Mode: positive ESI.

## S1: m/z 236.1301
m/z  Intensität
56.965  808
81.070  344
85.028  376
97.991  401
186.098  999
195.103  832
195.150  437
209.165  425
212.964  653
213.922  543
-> Small ions: 81.070 C6H9+. Elutes at 279 s.

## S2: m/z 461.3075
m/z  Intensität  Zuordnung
85.028  147  C4H5O2+
95.085  84  C7H11+
107.086  109  C8H11+
119.086  999  C9H11+
135.080  218  C9H11O+
187.148  97  C14H19+
205.159  154  C14H21O+
265.179  205
391.183  114
461.309  957  C22H46NaO8+ (precursor)
-> C22H46NaO8+; most likely C22H46O8 as [M+Na]+. No structure assigned. Class: Organooxygen compounds. Another ion of the same compound would help confirm this. Elutes at 325 s.

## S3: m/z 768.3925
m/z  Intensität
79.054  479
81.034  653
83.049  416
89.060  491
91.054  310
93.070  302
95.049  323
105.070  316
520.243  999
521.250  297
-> Small ions: 105.070 C8H9+, 95.049 C6H7O+, 93.070 C7H9+, 91.054 C7H7+, 89.060 C4H9O2+, 83.049 C5H7O+, 81.034 C5H5O+, 79.054 C6H7+. Often a marker: 91.054 (benzyl or tropylium), 89.060 (polyethylene glycol unit); isomers are possible. Elutes at 304 s.

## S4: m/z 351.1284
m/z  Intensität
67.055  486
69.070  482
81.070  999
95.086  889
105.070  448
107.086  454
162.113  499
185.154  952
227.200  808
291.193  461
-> Small ions: 162.113 C7H16NO3+, 107.086 C8H11+, 105.070 C8H9+, 95.086 C7H11+, 81.070 C6H9+, 69.070 C5H9+, 67.055 C5H7+. Elutes at 326 s.

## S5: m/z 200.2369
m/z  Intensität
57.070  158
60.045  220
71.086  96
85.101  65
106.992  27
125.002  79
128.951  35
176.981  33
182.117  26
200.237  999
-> Ion formula C13H30N+; adduct and structure open. Elutes at 347 s.

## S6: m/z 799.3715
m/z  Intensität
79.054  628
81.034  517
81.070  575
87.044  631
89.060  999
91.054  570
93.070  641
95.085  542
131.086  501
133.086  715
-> Small ions: 131.086 C10H11+, 95.085 C7H11+, 93.070 C7H9+, 91.054 C7H7+, 89.060 C4H9O2+, 87.044 C4H7O2+, 81.070 C6H9+, 81.034 C5H5O+, 79.054 C6H7+. Often a marker: 91.054 (benzyl or tropylium), 89.060 (polyethylene glycol unit); isomers are possible. Elutes at 347 s.

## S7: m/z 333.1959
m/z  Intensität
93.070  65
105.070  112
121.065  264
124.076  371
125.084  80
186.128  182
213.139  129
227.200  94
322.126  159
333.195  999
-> Ranked ion formulas (unconfirmed): C22H25N2O+ (75% of fragment height). If right, neutral C22H24N2O, [M+H]+. Under C22H25N2O+: main product ions: 213.139 C14H17N2+, 186.128 C13H16N+, 124.076 C7H10NO+, 121.065 C8H9O+, 105.070 C8H9+, 93.070 C7H9+. Elutes at 254 s.

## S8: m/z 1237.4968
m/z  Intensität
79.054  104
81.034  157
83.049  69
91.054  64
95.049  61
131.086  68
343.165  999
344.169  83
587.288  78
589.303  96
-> Small ions: 131.086 C10H11+, 95.049 C6H7O+, 91.054 C7H7+, 83.049 C5H7O+, 81.034 C5H5O+, 79.054 C6H7+. Elutes at 299 s.

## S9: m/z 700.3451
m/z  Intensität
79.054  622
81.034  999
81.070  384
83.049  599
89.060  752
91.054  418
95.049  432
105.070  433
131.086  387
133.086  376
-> Small ions: 131.086 C10H11+, 105.070 C8H9+, 95.049 C6H7O+, 91.054 C7H7+, 89.060 C4H9O2+, 83.049 C5H7O+, 81.070 C6H9+, 81.034 C5H5O+, 79.054 C6H7+. Often a marker: 91.054 (benzyl or tropylium), 89.060 (polyethylene glycol unit); isomers are possible. Ranked ion formulas (unconfirmed): C34H55NO12P+ (96% of fragment height). Elutes at 257 s.

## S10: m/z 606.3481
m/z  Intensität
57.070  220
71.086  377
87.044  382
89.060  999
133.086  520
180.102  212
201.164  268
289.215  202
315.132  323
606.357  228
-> Ranked ion formulas (unconfirmed): C29H52NO12+ (100% of fragment height). Under C29H52NO12+: main product ions: 289.215 C19H29O2+, 201.164 C15H21+, 180.102 C10H14NO2+, 89.060 C4H9O2+, 87.044 C4H7O2+, 71.086 C5H11+, 57.070 C4H9+. Elutes at 353 s.

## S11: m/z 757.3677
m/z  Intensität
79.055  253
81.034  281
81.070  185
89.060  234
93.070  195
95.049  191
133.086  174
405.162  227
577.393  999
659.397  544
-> Small ions: 95.049 C6H7O+, 93.070 C7H9+, 89.060 C4H9O2+, 81.070 C6H9+, 81.034 C5H5O+, 79.055 C6H7+. Often a marker: 89.060 (polyethylene glycol unit); isomers are possible. Elutes at 317 s.

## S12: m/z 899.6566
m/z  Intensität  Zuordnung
79.054  232  C6H7+
81.034  390  C5H5O+
81.070  135  C6H9+
83.049  189  C5H7O+
91.054  139  C7H7+
93.070  123  C7H9+
95.049  172  C6H7O+
105.070  144  C8H9+
131.086  153  C10H11+
461.324  999  C26H46NaO5+
-> Ion formula probably C52H92NaO10+. Another ion of the same compound would help confirm this. Elutes at 288 s.

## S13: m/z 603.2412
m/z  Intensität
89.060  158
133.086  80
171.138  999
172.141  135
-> Small ions: 171.138 C10H19O2+, 89.060 C4H9O2+. Often a marker: 89.060 (polyethylene glycol unit); isomers are possible. Ranked ion formulas (unconfirmed): C31H39O12+ (83% of fragment height); C29H40NaO12+ (83% of fragment height). Elutes at 311 s.

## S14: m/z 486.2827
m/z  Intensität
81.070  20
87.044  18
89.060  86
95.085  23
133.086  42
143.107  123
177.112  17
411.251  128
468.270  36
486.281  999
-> Losses from the precursor: C2H5NO2 to 411.251. Ranked ion formulas (unconfirmed): C21H45NO9P+ (90% of fragment height); C26H41NNaO6+ (90% of fragment height). If right, neutral C21H44NO9P, [M+H]+. Under C21H45NO9P+: assigned ions: 468.270 C21H43NO8P+, 411.251 C19H40O7P+, 177.112 C8H17O4+, 143.107 C8H15O2+, 95.085 C7H11+, 89.060 C4H9O2+, 87.044 C4H7O2+, 81.070 C6H9+. Elutes at 263 s.

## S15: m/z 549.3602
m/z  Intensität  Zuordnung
81.070  111  C6H9+
83.049  110  C5H7O+
89.060  111  C4H9O2+
105.070  108  C8H9+
117.070  108  C9H9+
131.085  367  C10H11+
133.101  115
145.101  229  C11H13+
173.132  999  C13H17+
549.361  172  C26H54NaO10+ (precursor)
-> [M+Na]+ of C26H54O10; best candidate, uncertain: CCCCCCCCOCCOCCOCCOCCOCCOCCOCCOCCOCCO. Class: Organooxygen compounds. Another ion of the same compound would help confirm this. Elutes at 327 s.

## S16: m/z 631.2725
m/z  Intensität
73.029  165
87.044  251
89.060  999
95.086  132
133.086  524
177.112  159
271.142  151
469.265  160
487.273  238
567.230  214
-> Small ions: 95.086 C7H11+, 89.060 C4H9O2+, 87.044 C4H7O2+, 73.029 C3H5O2+. Often a marker: 89.060 (polyethylene glycol unit); isomers are possible. Elutes at 275 s.

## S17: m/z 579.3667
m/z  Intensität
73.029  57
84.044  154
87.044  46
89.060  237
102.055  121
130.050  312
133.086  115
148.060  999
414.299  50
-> Small ions: 130.050 C5H8NO3+, 102.055 C4H8NO2+, 89.060 C4H9O2+, 84.044 C4H6NO+, 73.029 C3H5O2+. Often a marker: 89.060 (polyethylene glycol unit), 84.044 (glutamate or glutamine fragment); isomers are possible. Elutes at 283 s.

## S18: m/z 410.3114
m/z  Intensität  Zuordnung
60.081  50
93.070  59  C7H9+
95.085  50  C7H11+
119.085  74  C9H11+
133.101  43
163.148  68  C12H19+
189.164  104  C14H21+
199.169  999  C12H23O2+
200.172  55
-> C20H44NO7+; most likely C20H40O7 as [M+NH4]+. No structure assigned. This scan alone may not settle the call. Elutes at 353 s.
Candidates for C20H40O7 [M+NH4]+, with the chance of each: 0.33 CCCCCCCCCC(=O)OCCOCCOCCOCCOCCO; 0.67 none of these

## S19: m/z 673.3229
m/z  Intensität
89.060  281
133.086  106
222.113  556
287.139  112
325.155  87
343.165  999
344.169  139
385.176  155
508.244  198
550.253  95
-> Small ions: 89.060 C4H9O2+. Often a marker: 89.060 (polyethylene glycol unit); isomers are possible. Elutes at 306 s.

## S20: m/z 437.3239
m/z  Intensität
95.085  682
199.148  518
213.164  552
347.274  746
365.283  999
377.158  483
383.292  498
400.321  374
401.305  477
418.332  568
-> Losses from the precursor: 3 H2O to 383.292. Small ions: 95.085 C7H11+. Elutes at 269 s.

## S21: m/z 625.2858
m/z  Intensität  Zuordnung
89.060  67  C4H9O2+
445.313  999  C22H46NaO7+
446.316  101
527.319  601  C26H48NaO9+
528.322  73
545.330  91  C26H50NaO10+
-> C26H50NaO13S+; most likely C26H50O13S as [M+Na]+. No structure assigned. Another ion of the same compound would help confirm this. Elutes at 314 s.

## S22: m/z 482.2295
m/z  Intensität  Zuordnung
152.071  323  C8H10NO2+
159.117  55  C12H15+
194.081  421  C10H12NO3+
229.133  168  C14H17N2O+
273.160  40  C16H21N2O2+
289.154  934  C16H21N2O3+
290.157  70
301.154  999  C17H21N2O3+
302.158  82
-> C26H32N3O6+; most likely C26H31N3O6 as [M+H]+. No structure assigned. Elutes at 314 s.

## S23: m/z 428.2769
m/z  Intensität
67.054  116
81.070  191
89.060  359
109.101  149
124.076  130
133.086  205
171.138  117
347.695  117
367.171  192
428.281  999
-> Small ions: 124.076 C7H10NO+, 109.101 C8H13+, 89.060 C4H9O2+, 81.070 C6H9+, 67.054 C5H7+. Often a marker: 89.060 (polyethylene glycol unit); isomers are possible. Elutes at 266 s.

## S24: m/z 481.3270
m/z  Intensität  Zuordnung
227.143  211  C16H19O+
235.148  174  C18H19+
253.160  167  C18H21O+
317.226  306  C24H29+
335.237  999  C24H31O+
353.248  160  C24H33O2+
410.269  427  C26H36NO3+
428.280  670  C26H38NO4+
446.291  154  C26H40NO5+
464.296  194
-> [M+NH4]+ of C26H41NO6; best candidate, uncertain: 7-oxo-glycodeoxycholate, CC(CCC(=O)NCC(=O)O)C1CCC2C3C(=O)CC4CC(O)CCC4(C)C3CC(O)C12C. Elutes at 263 s.
Candidates for C26H41NO6 [M+NH4]+, with the chance of each: 0.58 7-oxo-glycodeoxycholate, CC(CCC(=O)NCC(=O)O)C1CCC2C3C(=O)CC4CC(O)CCC4(C)C3CC(O)C12C; 0.42 none of these

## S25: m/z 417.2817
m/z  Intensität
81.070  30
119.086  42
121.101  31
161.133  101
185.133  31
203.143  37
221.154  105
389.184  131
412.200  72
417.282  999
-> Small ions: 161.133 C12H17+, 121.101 C9H13+, 119.086 C9H11+, 81.070 C6H9+. Elutes at 323 s.

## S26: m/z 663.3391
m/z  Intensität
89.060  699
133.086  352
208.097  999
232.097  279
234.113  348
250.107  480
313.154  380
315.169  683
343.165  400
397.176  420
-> Small ions: 89.060 C4H9O2+. Often a marker: 89.060 (polyethylene glycol unit); isomers are possible. Elutes at 266 s.

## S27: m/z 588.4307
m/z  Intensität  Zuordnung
57.070  154  C4H9+
71.086  252  C5H11+
87.044  211  C4H7O2+
89.060  999  C4H9O2+
124.075  165
133.086  506
166.086  303  C9H12NO2+
207.005  135
286.068  403
343.166  319
-> Ion formula probably C28H62NO11+. Elutes at 328 s.

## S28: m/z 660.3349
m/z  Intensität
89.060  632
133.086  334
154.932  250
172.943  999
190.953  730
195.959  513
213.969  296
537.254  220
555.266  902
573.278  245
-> Small ions: 89.060 C4H9O2+. Often a marker: 89.060 (polyethylene glycol unit); isomers are possible. Elutes at 306 s.

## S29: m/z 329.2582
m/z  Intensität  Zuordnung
79.054  111  C6H7+
81.070  53  C6H9+
85.028  57
93.070  202  C7H9+
107.085  269  C8H11+
121.065  259  C8H9O+
121.101  88  C9H13+
149.132  339  C11H17+
209.201  367  C13H25N2+
329.258  999  C21H33N2O+ (precursor)
-> Ion formula probably C21H33N2O+. Elutes at 325 s.

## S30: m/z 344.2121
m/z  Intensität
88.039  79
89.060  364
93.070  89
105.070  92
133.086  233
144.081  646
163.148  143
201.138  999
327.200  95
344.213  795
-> Small ions: 163.148 C12H19+, 144.081 C10H10N+, 105.070 C8H9+, 93.070 C7H9+, 89.060 C4H9O2+, 88.039 C3H6NO2+. Often a marker: 89.060 (polyethylene glycol unit); isomers are possible. Elutes at 289 s.

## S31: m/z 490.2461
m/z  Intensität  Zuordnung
81.070  252  C6H9+
85.029  574  C4H5O2+
95.086  315  C7H11+
110.060  999  C6H8NO+
136.076  648  C8H10NO+
139.021  545  C7H7OS+
152.016  364  C7H6NOS+
216.033  245  C8H10NO4S+
258.152  946  C13H24NO2S+
436.215  911  C23H34NO5S+
-> Ion formula probably C23H40NO8S+. Elutes at 297 s.

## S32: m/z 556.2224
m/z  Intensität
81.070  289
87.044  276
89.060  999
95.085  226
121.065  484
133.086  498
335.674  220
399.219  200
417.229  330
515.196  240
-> Small ions: 121.065 C8H9O+, 95.085 C7H11+, 89.060 C4H9O2+, 87.044 C4H7O2+, 81.070 C6H9+. Often a marker: 89.060 (polyethylene glycol unit); isomers are possible. Elutes at 277 s.

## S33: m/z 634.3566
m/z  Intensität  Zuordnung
87.044  310  C4H7O2+
89.060  999  C4H9O2+
133.086  438
138.055  270  C7H8NO2+
177.112  227  C8H17O4+
204.086  214  C8H14NO5+
222.113  474  C12H16NO3+
299.138  222
343.165  418
634.360  372  C32H53NNaO10+ (precursor)
-> C32H53NNaO10+; most likely C32H53NO10 as [M+Na]+. No structure assigned. Class: Steroids and steroid derivatives. Another ion of the same compound would help confirm this. Elutes at 267 s.

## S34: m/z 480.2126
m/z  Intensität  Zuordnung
159.117  239  C12H15+
271.143  144  C16H19N2O2+
273.123  176  C15H17N2O3+
299.138  999  C17H19N2O3+
361.161  140
392.197  128  C23H26N3O3+
421.182  261
452.218  528  C25H30N3O5+
462.202  803  C26H28N3O5+
480.212  704  C26H30N3O6+ (precursor)
-> Ion formula probably C26H30N3O6+. Elutes at 306 s.
Candidates for C26H29N3O6 [M+H]+, with the chance of each: 0.05 C=CC1=C(C)C(=Cc2[nH]c(Cc3[nH]c(C=O)c(C)c3CCC(=O)O)c(CCC(=O)O)c2C)NC1=O; 0.05 C=CC1=C(C)C(=O)NC1=Cc1[nH]c(Cc2[nH]c(C=O)c(C)c2CCC(=O)O)c(CCC(=O)O)c1C; 0.90 none of these

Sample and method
Organism: Homo sapiens
Acquired on: Q Exactive
Study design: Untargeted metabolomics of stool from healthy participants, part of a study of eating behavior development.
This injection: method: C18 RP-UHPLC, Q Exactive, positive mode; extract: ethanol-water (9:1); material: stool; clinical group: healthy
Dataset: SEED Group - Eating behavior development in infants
Tags: Metabolomics
